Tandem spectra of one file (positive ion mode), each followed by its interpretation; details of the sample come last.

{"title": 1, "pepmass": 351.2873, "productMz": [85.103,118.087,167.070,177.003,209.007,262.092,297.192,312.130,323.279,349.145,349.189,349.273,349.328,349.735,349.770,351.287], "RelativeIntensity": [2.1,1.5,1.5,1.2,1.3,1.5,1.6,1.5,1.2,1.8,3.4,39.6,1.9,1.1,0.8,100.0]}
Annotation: Ion formula probably C20H40NaO3+. Another ion of the same compound would help confirm this. It comes off at 10.5 min.

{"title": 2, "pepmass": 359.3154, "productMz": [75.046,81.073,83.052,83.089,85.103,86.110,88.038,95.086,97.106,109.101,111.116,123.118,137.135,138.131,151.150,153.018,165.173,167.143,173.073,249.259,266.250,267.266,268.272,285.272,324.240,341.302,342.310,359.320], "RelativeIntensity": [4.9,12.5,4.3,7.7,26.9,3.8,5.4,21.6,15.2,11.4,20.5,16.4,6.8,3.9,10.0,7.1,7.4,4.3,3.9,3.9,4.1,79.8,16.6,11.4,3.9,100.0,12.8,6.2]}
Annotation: The ion is C21H43O4+. A better scan would help confirm this. It comes off at 10.5 min.

{"title": 3, "pepmass": 359.3155, "productMz": [81.071,83.086,85.102,95.087,96.090,96.943,97.102,99.081,99.115,109.102,111.113,123.118,137.135,154.171,167.173,249.256,267.268,268.271,269.271,285.071,285.278,303.296,341.257,341.305,342.218,342.309,343.301,359.312], "RelativeIntensity": [8.6,5.2,14.1,17.6,3.4,2.2,10.8,4.1,2.2,6.1,3.2,11.6,4.4,3.2,2.2,6.8,94.5,21.5,2.4,2.5,7.5,2.9,2.6,100.0,2.3,47.1,5.0,6.1], "annotation": ["","C6H11+","","","","","","C6H11O+","","C8H13+","","C9H15+","","","","","C18H35O+","","","","C18H37O2+","","","C21H41O3+","","","","precursor"]}
Annotation: Tentatively the lipid MG 18:0 (C21H42O4, [M+H]+). A better scan would help confirm this. It comes off at 10.5 min.

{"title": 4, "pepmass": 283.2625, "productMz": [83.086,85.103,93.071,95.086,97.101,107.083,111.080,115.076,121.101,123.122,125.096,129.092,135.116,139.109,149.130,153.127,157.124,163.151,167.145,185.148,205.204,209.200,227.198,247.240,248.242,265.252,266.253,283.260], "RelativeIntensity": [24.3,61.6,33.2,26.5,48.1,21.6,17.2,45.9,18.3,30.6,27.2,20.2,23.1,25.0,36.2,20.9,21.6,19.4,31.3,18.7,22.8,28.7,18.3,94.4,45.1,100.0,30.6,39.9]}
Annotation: The ion is C18H35O2+. It comes off at 10.5 min.

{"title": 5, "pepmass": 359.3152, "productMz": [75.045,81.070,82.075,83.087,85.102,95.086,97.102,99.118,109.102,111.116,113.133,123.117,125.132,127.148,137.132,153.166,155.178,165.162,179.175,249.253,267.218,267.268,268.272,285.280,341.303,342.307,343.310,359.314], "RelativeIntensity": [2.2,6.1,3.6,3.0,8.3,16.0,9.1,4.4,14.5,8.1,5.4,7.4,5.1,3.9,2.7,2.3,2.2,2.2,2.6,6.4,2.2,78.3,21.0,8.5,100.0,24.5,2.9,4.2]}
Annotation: The ion is C21H43O4+. A better scan would help confirm this. It comes off at 10.5 min.

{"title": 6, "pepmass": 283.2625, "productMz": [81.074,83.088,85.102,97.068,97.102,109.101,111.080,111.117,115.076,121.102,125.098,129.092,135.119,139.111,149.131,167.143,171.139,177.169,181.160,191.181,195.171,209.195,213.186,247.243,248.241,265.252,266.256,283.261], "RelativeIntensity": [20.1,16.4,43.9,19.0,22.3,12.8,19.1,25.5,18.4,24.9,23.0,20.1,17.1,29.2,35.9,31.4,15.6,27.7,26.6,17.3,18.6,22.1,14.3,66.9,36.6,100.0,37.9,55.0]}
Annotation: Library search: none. Candidate ion formulas, none certain: C18H35O2+ (score 0.91, explains 40%). The first would be C18H34O2 as [M+H]+. Assuming C18H35O2+: fragment formulas: 265.252 C18H33O+, 247.243 C18H31+, 213.186 C13H25O2+, 171.139 C10H19O2+, 167.143 C11H19O+, 129.092 C7H13O2+, 121.102 C9H13+, 115.076 C6H11O2+, 111.117 C8H15+, 111.080 C7H11O+, 109.101 C8H13+, 85.102 C6H13+. Neutral losses: H2O to 265.252, 2 H2O to 247.243. It comes off at 10.5 min.

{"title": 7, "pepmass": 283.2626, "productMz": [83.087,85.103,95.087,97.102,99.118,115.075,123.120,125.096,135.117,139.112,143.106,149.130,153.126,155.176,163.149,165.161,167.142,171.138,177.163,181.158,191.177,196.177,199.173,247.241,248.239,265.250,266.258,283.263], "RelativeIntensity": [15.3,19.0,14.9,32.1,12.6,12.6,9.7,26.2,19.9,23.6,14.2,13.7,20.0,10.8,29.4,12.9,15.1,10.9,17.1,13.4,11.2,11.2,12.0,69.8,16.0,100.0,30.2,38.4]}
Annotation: The ion is C18H35O2+. It comes off at 10.6 min.

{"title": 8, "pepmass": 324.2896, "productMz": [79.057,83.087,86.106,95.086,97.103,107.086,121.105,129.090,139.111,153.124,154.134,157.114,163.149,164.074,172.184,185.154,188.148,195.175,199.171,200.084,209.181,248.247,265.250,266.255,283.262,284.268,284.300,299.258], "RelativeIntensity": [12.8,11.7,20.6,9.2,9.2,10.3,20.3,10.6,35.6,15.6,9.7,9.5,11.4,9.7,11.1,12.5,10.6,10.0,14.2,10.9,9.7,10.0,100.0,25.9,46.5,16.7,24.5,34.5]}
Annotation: Ion formula probably C20H38NO2+. It comes off at 10.6 min.

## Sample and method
Species: Mus musculus
Instrument: maXis
Preparation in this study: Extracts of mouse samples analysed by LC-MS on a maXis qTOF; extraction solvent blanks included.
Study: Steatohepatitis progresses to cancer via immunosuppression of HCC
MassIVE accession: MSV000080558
